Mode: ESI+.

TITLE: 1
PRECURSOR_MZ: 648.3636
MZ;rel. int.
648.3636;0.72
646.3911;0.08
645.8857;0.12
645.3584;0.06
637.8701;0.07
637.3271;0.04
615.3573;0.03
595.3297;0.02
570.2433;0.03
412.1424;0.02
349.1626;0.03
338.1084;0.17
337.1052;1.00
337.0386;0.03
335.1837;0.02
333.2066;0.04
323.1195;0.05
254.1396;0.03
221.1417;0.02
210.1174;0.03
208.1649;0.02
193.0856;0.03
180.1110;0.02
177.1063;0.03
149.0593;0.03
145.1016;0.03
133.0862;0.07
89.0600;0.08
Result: Low-mass fragments fit 133.0862 C6H13O3+, 89.0600 C4H9O2+. Retention 3.5 min.

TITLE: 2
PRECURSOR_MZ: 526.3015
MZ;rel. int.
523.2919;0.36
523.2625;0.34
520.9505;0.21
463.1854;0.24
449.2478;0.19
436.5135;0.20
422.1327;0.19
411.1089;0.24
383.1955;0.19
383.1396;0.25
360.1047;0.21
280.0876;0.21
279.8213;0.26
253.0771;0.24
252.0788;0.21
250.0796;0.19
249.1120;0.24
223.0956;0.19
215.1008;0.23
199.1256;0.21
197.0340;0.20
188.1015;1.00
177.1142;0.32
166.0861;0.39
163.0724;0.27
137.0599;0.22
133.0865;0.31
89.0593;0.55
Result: Low-mass fragments fit 133.0865 C6H13O3+, 89.0593 C4H9O2+. Often a marker: 133.0865 (polyethylene glycol unit), 89.0593 (polyethylene glycol unit); isomers are possible. Retention 3.7 min.

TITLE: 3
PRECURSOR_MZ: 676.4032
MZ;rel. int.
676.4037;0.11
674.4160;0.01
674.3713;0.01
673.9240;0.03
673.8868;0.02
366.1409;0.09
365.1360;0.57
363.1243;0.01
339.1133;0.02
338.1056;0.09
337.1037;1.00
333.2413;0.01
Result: Formula candidates: C30H63NO13P+ (84% of fragment height); C35H59NNaO10+ (84% of fragment height). Retention 5.8 min.

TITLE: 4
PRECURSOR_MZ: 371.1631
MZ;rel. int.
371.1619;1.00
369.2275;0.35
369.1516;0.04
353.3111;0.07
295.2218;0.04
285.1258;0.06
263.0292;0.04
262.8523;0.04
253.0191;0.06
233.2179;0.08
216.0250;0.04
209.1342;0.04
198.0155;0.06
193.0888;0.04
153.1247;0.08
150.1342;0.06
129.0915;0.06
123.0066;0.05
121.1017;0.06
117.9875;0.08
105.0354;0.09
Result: Low-mass fragments fit 129.0915 C7H13O2+, 121.1017 C9H13+. Retention 5.9 min.

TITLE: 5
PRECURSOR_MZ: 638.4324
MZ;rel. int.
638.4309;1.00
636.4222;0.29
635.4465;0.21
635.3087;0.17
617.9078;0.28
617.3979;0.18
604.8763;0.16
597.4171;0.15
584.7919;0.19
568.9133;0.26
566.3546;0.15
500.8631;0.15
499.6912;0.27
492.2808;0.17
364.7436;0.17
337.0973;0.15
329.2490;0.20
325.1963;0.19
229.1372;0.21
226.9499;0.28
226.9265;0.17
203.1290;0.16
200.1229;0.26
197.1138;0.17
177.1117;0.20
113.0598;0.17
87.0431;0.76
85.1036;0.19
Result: Low-mass fragments fit 113.0598 C6H9O2+, 87.0431 C4H7O2+. Retention 8.1 min.

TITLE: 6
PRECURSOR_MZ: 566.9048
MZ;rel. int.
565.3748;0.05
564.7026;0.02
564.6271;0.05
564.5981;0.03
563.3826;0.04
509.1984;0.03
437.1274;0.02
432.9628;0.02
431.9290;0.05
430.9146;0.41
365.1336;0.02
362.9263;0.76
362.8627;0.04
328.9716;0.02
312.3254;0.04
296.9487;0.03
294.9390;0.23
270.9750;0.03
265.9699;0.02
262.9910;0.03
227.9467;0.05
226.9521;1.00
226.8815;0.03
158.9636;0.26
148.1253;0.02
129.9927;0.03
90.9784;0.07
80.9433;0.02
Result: Reads as inorganic or metal-containing ion. (p = 0.80). Retention 10.3 min.

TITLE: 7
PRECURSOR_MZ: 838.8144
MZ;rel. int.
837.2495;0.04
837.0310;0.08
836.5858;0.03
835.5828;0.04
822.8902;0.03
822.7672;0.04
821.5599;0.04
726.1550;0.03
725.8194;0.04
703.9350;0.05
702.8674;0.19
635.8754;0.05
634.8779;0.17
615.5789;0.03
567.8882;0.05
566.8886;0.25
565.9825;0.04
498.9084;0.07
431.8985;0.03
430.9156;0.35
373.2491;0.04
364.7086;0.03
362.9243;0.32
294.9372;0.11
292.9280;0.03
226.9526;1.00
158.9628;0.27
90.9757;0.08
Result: Reads as salt cluster ion (C9H11N2O25Na11K+). (p = 0.62). Retention 10.9 min.

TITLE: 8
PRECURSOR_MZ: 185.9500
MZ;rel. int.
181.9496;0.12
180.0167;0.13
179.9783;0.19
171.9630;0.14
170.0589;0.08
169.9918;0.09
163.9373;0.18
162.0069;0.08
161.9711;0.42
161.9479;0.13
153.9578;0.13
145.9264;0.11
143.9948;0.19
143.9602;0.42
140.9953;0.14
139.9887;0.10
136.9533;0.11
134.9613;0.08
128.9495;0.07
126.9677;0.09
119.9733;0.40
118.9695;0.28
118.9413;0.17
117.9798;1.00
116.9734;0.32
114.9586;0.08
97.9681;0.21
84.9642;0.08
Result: Reads as inorganic or metal-containing ion. (p = 0.65). Retention 11.2 min.

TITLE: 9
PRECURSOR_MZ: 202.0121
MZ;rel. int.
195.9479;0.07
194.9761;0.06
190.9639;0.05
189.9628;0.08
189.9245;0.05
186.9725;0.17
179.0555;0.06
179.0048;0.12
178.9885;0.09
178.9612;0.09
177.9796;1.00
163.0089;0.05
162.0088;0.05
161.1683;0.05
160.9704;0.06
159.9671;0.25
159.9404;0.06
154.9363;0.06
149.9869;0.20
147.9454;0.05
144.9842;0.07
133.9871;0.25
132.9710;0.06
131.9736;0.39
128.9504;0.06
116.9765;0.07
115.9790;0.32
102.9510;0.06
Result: Reads as inorganic or metal-containing ion. (p = 0.65). Retention 11.3 min.

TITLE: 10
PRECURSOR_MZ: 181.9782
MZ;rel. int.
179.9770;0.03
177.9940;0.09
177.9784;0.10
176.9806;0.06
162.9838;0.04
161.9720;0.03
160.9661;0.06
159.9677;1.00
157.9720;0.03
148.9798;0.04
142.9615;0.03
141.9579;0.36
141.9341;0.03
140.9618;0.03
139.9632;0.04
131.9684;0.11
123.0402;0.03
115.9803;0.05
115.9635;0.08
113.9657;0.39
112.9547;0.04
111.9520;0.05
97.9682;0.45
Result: Reads as inorganic or metal-containing ion. (p = 0.80). Retention 11.7 min.

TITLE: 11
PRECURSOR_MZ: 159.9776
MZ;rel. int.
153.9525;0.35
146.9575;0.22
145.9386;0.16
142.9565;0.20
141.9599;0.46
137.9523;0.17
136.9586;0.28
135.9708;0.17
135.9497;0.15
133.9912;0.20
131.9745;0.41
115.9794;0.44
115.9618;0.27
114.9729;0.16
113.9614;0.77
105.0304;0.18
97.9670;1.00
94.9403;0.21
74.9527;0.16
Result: Reads as inorganic or metal-containing ion. (p = 0.65). Retention 11.9 min.

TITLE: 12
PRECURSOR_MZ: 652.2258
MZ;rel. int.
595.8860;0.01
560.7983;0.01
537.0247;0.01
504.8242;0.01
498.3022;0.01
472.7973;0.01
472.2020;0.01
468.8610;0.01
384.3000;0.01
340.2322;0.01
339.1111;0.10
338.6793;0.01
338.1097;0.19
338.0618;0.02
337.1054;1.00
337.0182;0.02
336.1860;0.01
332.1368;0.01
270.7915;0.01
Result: Ion formula C36H36NaO10+; adduct and structure open. The selected precursor is its M+1 isotope peak. (p = 0.90). Retention 12.6 min.

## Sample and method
Organism: Homo sapiens
Instrument: maXis
Run details: material: feces
Project: Danone fermentation study
Accession: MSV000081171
